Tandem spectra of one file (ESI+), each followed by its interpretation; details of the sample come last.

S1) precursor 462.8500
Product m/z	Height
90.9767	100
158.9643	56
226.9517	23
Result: Reads as salt cluster ion (C4H8O10Cl2Na6K+). Retention time: 7.0 min.

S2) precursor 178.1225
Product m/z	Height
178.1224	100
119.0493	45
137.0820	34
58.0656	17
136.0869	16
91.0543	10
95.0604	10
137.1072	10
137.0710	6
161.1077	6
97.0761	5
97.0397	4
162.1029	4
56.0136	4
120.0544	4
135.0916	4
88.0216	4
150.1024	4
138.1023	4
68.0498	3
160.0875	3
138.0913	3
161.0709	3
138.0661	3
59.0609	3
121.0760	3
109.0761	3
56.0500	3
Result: The ion is C11H16NO+. This scan alone may not settle the call. Retention time: 7.0 min.

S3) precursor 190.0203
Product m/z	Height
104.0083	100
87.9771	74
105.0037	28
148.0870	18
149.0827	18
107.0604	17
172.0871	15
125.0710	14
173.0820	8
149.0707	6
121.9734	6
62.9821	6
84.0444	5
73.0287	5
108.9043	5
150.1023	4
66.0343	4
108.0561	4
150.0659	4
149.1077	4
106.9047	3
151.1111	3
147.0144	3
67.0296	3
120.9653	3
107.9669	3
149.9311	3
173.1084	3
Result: No confident match or formula. Retention time: 7.0 min.

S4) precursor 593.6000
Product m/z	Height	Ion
310.3093	100	C20H40NO+
309.3259	39	C20H41N2+
327.3372	21	C20H43N2O+
311.3130	19
264.2679	6	C18H34N+
328.3401	5
593.5964	5	precursor
162.9980	2
170.0304	1
64.9777	1
90.9768	1
282.2807	1
Result: Likely CCCCCCCCCCCCCCCCCC(=O)NCCNC(=O)CCCCCCCCCCCCCCCCC or a close isomer (C38H76N2O2, [M+H]+). Likely class: Fatty Acyls. Retention time: 7.0 min.
Structure candidates for C38H76N2O2 [M+H]+, most likely first: 0.75 CCCCCCCCCCCCCCCCCC(=O)NCCNC(=O)CCCCCCCCCCCCCCCCC; 0.25 none of these

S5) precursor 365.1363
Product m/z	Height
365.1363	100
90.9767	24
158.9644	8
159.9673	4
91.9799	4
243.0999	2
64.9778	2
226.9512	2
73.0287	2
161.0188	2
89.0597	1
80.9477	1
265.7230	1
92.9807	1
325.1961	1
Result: The ion is C20H22NaO5+. This ion alone may not settle the call. Retention time: 7.1 min.

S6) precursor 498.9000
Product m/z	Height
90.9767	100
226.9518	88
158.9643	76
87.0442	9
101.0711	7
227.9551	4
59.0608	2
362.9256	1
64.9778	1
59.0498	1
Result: Reads as salt cluster ion (C7H3O10F6Na6+). Retention time: 7.1 min.

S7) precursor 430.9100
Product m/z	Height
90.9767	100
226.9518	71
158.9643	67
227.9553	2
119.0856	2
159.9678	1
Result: Reads as inorganic or metal-containing ion. Retention time: 7.1 min.

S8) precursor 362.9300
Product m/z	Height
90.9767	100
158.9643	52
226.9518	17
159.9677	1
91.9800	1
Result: Reads as salt cluster ion (C2H9O10SNa6+). Retention time: 7.1 min.

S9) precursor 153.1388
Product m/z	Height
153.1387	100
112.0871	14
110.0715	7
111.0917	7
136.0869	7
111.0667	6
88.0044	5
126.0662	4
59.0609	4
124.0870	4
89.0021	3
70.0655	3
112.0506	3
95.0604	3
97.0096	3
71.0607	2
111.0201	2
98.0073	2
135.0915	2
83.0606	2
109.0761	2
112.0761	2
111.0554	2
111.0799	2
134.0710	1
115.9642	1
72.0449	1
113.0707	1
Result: Tentative composition C9H17N2+. Retention time: 7.2 min.

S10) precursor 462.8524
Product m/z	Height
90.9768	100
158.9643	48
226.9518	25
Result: Reads as salt cluster ion (C4H8O10Cl2Na6K+). Retention time: 7.2 min.

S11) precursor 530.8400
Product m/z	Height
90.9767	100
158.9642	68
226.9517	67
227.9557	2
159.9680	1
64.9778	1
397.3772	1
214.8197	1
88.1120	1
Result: Reads as salt cluster ion (C5H9O12Cl2Na7K+). Retention time: 7.2 min.

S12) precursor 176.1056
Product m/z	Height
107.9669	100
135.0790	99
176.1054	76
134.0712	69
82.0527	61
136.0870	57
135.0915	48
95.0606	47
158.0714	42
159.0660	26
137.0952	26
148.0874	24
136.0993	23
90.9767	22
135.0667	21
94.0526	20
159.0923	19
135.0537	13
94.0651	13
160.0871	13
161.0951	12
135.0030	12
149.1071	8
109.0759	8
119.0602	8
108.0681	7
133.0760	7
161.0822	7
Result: Tentative composition C11H14NO+. This spectrum alone may not be enough to confirm it. Retention time: 7.3 min.

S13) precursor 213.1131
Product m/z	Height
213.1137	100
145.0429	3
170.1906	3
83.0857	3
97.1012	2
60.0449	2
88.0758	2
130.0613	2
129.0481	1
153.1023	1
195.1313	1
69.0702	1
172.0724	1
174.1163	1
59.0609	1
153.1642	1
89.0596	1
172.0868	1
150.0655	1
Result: By mass alone: 97.1012 C7H13+, 89.0596 C4H9O2+, 88.0758 C4H10NO+, 83.0857 C6H11+, 69.0702 C5H9+, 60.0449 C2H6NO+, 59.0609 C2H7N2+. Commonly read as 89.0596 (polyethylene glycol unit), though other structures fit. Retention time: 7.3 min.

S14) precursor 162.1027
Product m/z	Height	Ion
162.1026	100	precursor
105.0336	21
122.0713	14	C6H8N3+
82.0527	9
123.0791	9	C6H9N3+•
54.0344	8	C3H4N+
90.9767	8
81.0449	7	C4H5N2+
121.0760	5	C7H9N2+
140.0821	5
136.0869	4	C7H10N3+
120.0558	3	C6H6N3+
122.0839	2	C7H10N2+•
121.0634	2	C6H7N3+•
145.0760	2	C9H9N2+
121.0162	2
135.0915	2	C8H11N2+
95.0604	2	C5H7N2+
139.0266	2
146.0711	2	C8H8N3+
147.0789	2
144.0558	1
122.0961	1	C8H12N+
119.0602	1
109.0759	1
134.0714	1
68.0497	1
94.0651	1
Result: The ion is C9H12N3+. Retention time: 7.3 min.

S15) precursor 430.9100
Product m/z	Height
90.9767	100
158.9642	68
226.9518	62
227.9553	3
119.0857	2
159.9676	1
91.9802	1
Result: Reads as inorganic or metal-containing ion. Retention time: 7.3 min.

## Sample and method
Species: Homo sapiens
MS platform: Q Exactive
Material: arm skin swab
Method: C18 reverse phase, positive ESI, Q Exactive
Extract: ethanol-water (9:1)
Time: day 1
